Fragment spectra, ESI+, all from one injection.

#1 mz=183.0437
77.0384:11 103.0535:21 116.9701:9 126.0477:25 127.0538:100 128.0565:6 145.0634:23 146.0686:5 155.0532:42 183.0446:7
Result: Reads as calcium adduct ion (CaC6H11N2O2+). (p = 0.54). RT = 347 s

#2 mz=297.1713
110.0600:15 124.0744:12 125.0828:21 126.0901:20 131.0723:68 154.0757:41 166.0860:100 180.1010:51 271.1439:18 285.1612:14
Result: By mass alone: 110.0600 C6H8NO+. No formula scored well. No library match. RT = 328 s

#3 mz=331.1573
165.0696:20[C13H9+] 166.0774:58[C13H10+•] 167.0800:7 201.0461:100[C13H10Cl+] 202.0493:15 203.0432:30
Result: Likely 2-[4-[(4-chlorophenyl)-phenylmethyl]piperazin-1-yl]ethanol, OCCN1CCN(C(c2ccccc2)c2ccc(Cl)cc2)CC1 (C19H23ClN2O, [M+H]+). (p = 0.74). RT = 274 s.
Chance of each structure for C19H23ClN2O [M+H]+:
  2-[4-[(4-chlorophenyl)-phenylmethyl]piperazin-1-yl]ethanol, OCCN1CCN(C(c2ccccc2)c2ccc(Cl)cc2)CC1 (0.74)
  none of these (0.26)

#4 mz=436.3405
95.0866:16 109.0987:13 133.1006:17[C10H13+] 135.1158:14[C10H15+] 149.1318:13[C11H17+] 175.1474:22[C13H19+] 203.1803:17 215.1779:14 323.2531:14 436.3396:100[C24H47NNaO4+ (precursor)]
Result: C24H47NNaO4+; most likely C24H47NO4 as [M+Na]+. No structure assigned. Another ion of the same compound would help confirm this. (p = 0.83). RT = 442 s

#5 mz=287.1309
165.0695:28[C13H9+] 166.0774:81[C13H10+•] 167.0807:11 201.0464:100[C13H10Cl+] 202.0496:12 203.0434:27
Result: Likely 1-[(4-Chlorophenyl)phenylmethyl]piperazine, Clc1ccc(C(c2ccccc2)N2CCNCC2)cc1 (C17H19ClN2, [M+H]+). (p = 0.86). RT = 274 s.
Chance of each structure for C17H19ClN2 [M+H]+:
  1-[(4-Chlorophenyl)phenylmethyl]piperazine, Clc1ccc(C(c2ccccc2)N2CCNCC2)cc1 (0.86)
  none of these (0.14)

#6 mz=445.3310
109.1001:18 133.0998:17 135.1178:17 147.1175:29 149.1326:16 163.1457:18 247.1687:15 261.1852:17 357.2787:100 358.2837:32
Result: By mass alone: 149.1326 C11H17+. No formula scored well. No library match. RT = 456 s

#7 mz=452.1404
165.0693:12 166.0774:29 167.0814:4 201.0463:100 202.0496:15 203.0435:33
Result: No formula scored well. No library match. RT = 265 s

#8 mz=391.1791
113.1076:17[C6H13N2+] 175.1433:78[C8H19N2O2+] 176.1491:10 181.0645:4[C13H9O+] 182.0723:19[C10H13ClN+] 207.0327:4 217.0417:100[C13H10ClO+] 218.0456:10 219.0374:35
Result: C21H28ClN2O3+; most likely C21H27ClN2O3 as [M+H]+. No structure assigned. (p = 0.87). RT = 242 s.
Chance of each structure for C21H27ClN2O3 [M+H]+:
  OCCOCCN1CCN(C(c2ccccc2)c2ccc(Cl)c(O)c2)CC1 (in silico) (0.08)
  OCCOCCN1CCN(C(c2ccc(Cl)cc2)c2cccc(O)c2)CC1 (in silico) (0.08)
  none of these (0.84)

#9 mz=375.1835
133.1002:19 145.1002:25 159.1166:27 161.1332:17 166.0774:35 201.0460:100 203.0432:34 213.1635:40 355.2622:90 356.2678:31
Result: By mass alone: 159.1166 C12H15+. No formula scored well. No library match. RT = 279 s

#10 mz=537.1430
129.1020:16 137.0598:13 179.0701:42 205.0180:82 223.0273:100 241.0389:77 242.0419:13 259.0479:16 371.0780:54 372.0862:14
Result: By mass alone: 137.0598 C8H9O2+, 129.1020 C6H13N2O+. No formula scored well. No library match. RT = 174 s

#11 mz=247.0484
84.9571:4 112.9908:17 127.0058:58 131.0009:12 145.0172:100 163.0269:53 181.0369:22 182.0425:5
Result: Reads as calcium adduct ion (CaC8H15O6+). (p = 0.66). RT = 135 s

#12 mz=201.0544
103.0541:29[C8H7+] 126.0464:7 127.0538:58[C10H7+] 128.0576:6 145.0651:20[C10H9O+] 155.0502:100 156.0547:9 183.0438:50[C12H7O2+] 184.0472:4 201.0536:17[C12H9O3+ (precursor)]
Result: C12H9O3+; most likely C12H8O3 as [M+H]+. No structure assigned. (p = 0.82). RT = 347 s

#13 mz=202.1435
86.0964:100[C5H12N+] 87.1004:5 132.1040:14 158.9700:4 165.0700:31 166.0760:19
Result: C10H20NO3+; most likely C10H19NO3 as [M+H]+. No structure assigned. A better scan would help confirm this. (p = 0.93). RT = 231 s

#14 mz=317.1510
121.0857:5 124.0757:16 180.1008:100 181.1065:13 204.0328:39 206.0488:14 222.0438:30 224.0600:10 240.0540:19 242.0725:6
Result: By mass alone: 124.0757 C7H10NO+, 121.0857 C5H13O3+. No formula scored well. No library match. RT = 326 s

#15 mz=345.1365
165.0694:22[C13H9+] 166.0773:63[C13H10+•] 167.0806:9 201.0459:100[C13H10Cl+] 202.0496:13 203.0436:30
Result: Likely De(carboxymethoxy) cetirizine acetic acid, O=C(O)CN1CCN(C(c2ccccc2)c2ccc(Cl)cc2)CC1 (C19H21ClN2O2, [M+H]+). Likely class: Benzene and substituted derivatives. (p = 0.78). RT = 278 s.
Chance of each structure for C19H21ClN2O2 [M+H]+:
  De(carboxymethoxy) cetirizine acetic acid, O=C(O)CN1CCN(C(c2ccccc2)c2ccc(Cl)cc2)CC1 (0.78)
  none of these (0.22)

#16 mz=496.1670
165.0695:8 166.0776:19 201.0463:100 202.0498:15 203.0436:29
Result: [M+H]+ of C23H30ClN3O5S; best candidate, uncertain: O=C(COCCN1CCN(C(c2ccccc2)c2ccc(Cl)cc2)CC1)NCCS(=O)(=O)O. (p = 0.56). RT = 274 s.
Chance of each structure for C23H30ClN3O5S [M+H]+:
  O=C(COCCN1CCN(C(c2ccccc2)c2ccc(Cl)cc2)CC1)NCCS(=O)(=O)O (0.56)
  none of these (0.44)

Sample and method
Source: Acinonyx jubatus
Mass spectrometer: maXis
Study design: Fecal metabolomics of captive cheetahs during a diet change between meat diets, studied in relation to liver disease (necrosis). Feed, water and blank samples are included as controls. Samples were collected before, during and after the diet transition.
Health: healthy
Method: C18 positive ESI maXis
Time: DAY 181
Material: feces
Dataset: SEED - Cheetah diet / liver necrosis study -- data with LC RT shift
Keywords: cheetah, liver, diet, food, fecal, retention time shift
